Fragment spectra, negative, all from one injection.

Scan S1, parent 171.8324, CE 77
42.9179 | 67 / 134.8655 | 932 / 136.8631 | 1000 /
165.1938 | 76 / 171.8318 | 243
Likely inorganic or metal-containing ion. (p = 0.65) The spectrum may be mixed. It comes off at 1.7 min.

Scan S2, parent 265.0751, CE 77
59.0139 | 1000 = C2H3O2- / 79.9573 | 367 / 96.9603 | 789 = HO4S- loss of C10H16O2 /
131.1360 | 65
Tentative composition C10H17O6S-. A better scan would help confirm this. (p = 0.89). It comes off at 1.7 min.

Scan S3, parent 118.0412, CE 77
50.0009 | 74 / 50.0038 | 308 = C3N- loss of C3H4N2 / 52.0196 | 198 = C3H2N- loss of C3H2N2 /
62.9165 | 68 / 64.0193 | 553 = C4H2N- loss of C2H2N2 / 65.0147 | 419 = C3HN2- loss of C3H3N /
77.0148 | 394 = C4HN2- loss of C2H3N / 91.0138 | 79 / 91.0302 | 403 = C5H3N2- loss of HCN /
100.9260 | 603 / 118.0411 | 1000 = C6H4N3- (precursor)
C6H4N3-; most likely C6H5N3 as [M-H]-. No structure assigned. (p = 0.96). It comes off at 1.5 min.
Possible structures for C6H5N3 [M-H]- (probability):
  5H-pyrrolo[2,3-b]pyrazine, c1cnc2[nH]ccc2n1 0.07
  propane-1,1,3-tricarbonitrile, N#CCCC(C#N)C#N 0.05
  Pyrazolopyrimidine, c1cnc2ccnn2c1 0.03
  other 0.85

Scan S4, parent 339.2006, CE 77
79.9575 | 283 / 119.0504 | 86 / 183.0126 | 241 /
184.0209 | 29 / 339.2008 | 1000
Likely calcium adduct ion: CaC13H35N2O3S-. (p = 0.50). It comes off at 1.5 min.

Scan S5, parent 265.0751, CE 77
59.0140 | 1000 = C2H3O2- / 79.9576 | 119 / 85.0297 | 73 = C4H5O2- loss of C6H12O4S /
96.9606 | 286 = HO4S- loss of C10H16O2 / 186.1065 | 44
C10H17O6S-; most likely C10H18O6S as [M-H]-. No structure assigned. A better scan would help confirm this. (p = 0.72). It comes off at 1.6 min.

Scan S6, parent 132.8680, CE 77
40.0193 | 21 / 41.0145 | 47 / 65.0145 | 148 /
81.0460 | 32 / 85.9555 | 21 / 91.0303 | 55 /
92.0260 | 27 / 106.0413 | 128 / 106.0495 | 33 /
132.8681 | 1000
No confident formula. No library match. It comes off at 1.6 min.

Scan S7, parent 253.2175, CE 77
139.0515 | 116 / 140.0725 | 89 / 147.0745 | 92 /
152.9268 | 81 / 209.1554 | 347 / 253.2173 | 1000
Ion formula C16H29O2-; adduct and structure open. May be an in-source fragment. It comes off at 1.7 min.

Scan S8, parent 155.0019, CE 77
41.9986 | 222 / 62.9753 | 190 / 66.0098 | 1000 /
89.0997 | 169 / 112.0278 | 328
Tentative composition C3H7O5S-. A better scan would help confirm this. Some main peaks are unassigned, so the spectrum may be mixed. It comes off at 1.6 min.

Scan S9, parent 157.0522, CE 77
59.0140 | 1000 / 64.0067 | 221 = C3N2-• / 65.0147 | 887 = C3HN2- loss of C5H4N2 /
89.0154 | 270 / 130.0414 | 737 = C7H4N3- loss of HCN / 157.0522 | 764 = C8H5N4- (precursor)
C8H5N4-; most likely C8H6N4 as [M-H]-. No structure assigned. (p = 0.90) The spectrum may be mixed. It comes off at 1.7 min.
Possible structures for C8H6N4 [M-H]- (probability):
  [3-(cyanoamino)phenyl]cyanamide, N#CNc1cccc(NC#N)c1 0.05
  [2-(cyanoamino)phenyl]cyanamide, N#CNc1ccccc1NC#N 0.05
  quinoxaline-2,3-diimine, N=C1N=c2ccccc2=NC1=N 0.05
  [4-(cyanoamino)phenyl]cyanamide, N#CNc1ccc(NC#N)cc1 0.04
  other 0.81

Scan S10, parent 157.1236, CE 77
59.0139 | 430 = C2H3O2- loss of C7H14 / 113.0978 | 136 = C7H13O- loss of C2H4O / 118.1159 | 77 /
130.0404 | 91 / 138.9994 | 83 / 157.1237 | 1000 = C9H17O2- (precursor)
C9H17O2-; most likely C9H18O2 as [M-H]-. No structure assigned. (p = 0.90) The spectrum may be mixed. It comes off at 1.6 min.
Possible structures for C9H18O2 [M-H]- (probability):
  Heptyl acetate, CCCCCCCOC(C)=O 0.28
  3-Heptyl acetate, CCCCC(CC)OC(C)=O 0.03
  other 0.69

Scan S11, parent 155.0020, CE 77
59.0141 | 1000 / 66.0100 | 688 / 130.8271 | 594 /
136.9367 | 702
Tentative composition C3H7O5S-. It comes off at 1.5 min.

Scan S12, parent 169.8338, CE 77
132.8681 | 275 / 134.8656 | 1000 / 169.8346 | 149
Likely inorganic or metal-containing ion. A better scan would help confirm this. (p = 0.78). It comes off at 1.6 min.

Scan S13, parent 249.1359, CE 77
55.8976 | 69 / 67.0305 | 163 = C3H3N2- loss of C9H14N2O2 / 88.0165 | 76 /
93.0461 | 121 = C5H5N2- loss of C7H12N2O2 / 169.0989 | 1000 = C8H13N2O2- loss of C4H4N2 / 214.7502 | 73 /
249.1374 | 223 = C12H17N4O2- (precursor)
Tentatively Cyclo(histidyl-leucyl), CC(C)CC1NC(=O)C(Cc2cnc[nH]2)NC1=O or a related isomer (C12H18N4O2, [M-H]-). (p = 0.64). It comes off at 1.7 min.
Possible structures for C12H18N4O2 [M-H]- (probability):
  Cyclo(histidyl-leucyl), CC(C)CC1NC(=O)C(Cc2cnc[nH]2)NC1=O 0.64
  other 0.36

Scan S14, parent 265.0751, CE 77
59.0140 | 333 = C2H3O2- / 79.9575 | 361 / 95.9526 | 59 /
96.9603 | 1000 = HO4S- loss of C10H16O2
Tentative composition C10H17O6S-. (p = 0.72). It comes off at 1.5 min.

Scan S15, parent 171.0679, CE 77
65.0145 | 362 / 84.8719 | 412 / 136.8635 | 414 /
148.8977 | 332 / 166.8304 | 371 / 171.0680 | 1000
Ion formula C9H7N4-; adduct and structure open. A better scan would help confirm this. It comes off at 1.7 min.

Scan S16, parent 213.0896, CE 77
65.0147 | 650 = C3HN2- loss of C7H8N4 / 66.0098 | 797 / 114.9368 | 451 /
123.9024 | 420 / 131.0375 | 330 / 147.0686 | 510 = C7H7N4- loss of C3H2N2 /
171.0678 | 1000 = C9H7N4- loss of CH2N2
C10H9N6-; most likely C10H10N6 as [M-H]-. No structure assigned. A better scan would help confirm this. (p = 0.87). It comes off at 1.5 min.

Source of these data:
Organism or sample type: Escherichia coli
MS platform: Thermo Orbitrap Exploris 240
Preparation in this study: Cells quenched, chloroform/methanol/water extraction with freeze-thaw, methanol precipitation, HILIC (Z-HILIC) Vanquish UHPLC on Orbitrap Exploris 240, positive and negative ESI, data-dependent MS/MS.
Strain: clinical isolate
Time: 0 h
Dose: 4x MIC
Material: bacterial cell pellet
Study: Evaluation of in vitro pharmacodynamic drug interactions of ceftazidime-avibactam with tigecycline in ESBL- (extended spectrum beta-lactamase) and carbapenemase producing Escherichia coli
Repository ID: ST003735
